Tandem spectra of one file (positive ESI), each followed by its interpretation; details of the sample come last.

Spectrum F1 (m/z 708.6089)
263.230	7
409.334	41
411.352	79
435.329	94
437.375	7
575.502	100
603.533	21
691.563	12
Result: Tentative composition C43H82NO6+. RT 1471 s.

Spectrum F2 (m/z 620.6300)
250.253	12	C17H32N+
251.256	10
252.269	13	C17H34N+
253.272	12
264.268	97	C18H34N+
265.272	100
266.284	81	C18H36N+
282.279	22	C18H36NO+
283.282	22
284.295	15	C18H38NO+
354.372	31	C23H48NO+
601.610	5
602.622	52	C41H80NO+ (loss of H2O)
Result: Likely formula C41H81NO2 ([M+H]+, ion C41H82NO2+). RT 1480 s.
Possible structures for C41H81NO2 [M+H]+ (probability): CCCCCCCCCCCCCC=CC(O)C(C)NC(=O)CCCCCCCCCCCCCCCCCCCCCC (in silico): 15%; other: 85%

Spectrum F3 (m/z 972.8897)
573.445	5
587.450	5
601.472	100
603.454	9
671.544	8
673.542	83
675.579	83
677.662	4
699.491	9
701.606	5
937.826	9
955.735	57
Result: Tentative composition C62H118NO6+. Some main peaks are unassigned, so the spectrum may be mixed. RT 1745 s.

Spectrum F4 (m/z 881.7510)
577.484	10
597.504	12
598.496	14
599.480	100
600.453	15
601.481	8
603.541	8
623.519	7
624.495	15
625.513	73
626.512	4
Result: Composition C55H102NaO6+; not identified further. A better scan would help confirm this. RT 1765 s.

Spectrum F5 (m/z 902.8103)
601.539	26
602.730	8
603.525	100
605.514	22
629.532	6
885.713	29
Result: Composition C57H108NO6+; not identified further. A better scan would help confirm this. RT 1792 s.

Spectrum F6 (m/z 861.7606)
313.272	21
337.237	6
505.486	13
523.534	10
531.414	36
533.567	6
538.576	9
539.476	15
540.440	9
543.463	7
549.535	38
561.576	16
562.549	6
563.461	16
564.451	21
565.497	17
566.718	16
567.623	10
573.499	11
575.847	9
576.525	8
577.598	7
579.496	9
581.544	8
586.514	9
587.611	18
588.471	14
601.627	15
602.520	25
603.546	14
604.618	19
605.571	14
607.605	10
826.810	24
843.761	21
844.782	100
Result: Composition C53H101N2O6+; not identified further. This ion alone may not settle the call. RT 1620 s.

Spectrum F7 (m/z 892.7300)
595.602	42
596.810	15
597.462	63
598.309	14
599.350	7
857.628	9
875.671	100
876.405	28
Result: Tentative composition C57H98NO6+. A better scan would help confirm this. Some main peaks are unassigned, so the spectrum may be mixed. RT 1543 s.

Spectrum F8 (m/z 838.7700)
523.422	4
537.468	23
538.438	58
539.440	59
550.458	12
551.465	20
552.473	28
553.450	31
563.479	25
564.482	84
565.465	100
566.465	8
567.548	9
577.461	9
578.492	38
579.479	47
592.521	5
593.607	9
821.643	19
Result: Tentative composition C52H102NO6+. The selected precursor is its M+2 isotope peak. RT 1664 s.

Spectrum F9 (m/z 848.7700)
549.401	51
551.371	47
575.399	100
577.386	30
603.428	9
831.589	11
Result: Composition C53H102NO6+; not identified further. A better scan would help confirm this. Some main peaks are unassigned, so the spectrum may be mixed. RT 1802 s.

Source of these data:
Organism or sample type: Homo sapiens
Mass spectrometer: LTQ Velos ETD
Method: LC-MS/MS lipidomics, positive mode
Material: blood plasma
Clinical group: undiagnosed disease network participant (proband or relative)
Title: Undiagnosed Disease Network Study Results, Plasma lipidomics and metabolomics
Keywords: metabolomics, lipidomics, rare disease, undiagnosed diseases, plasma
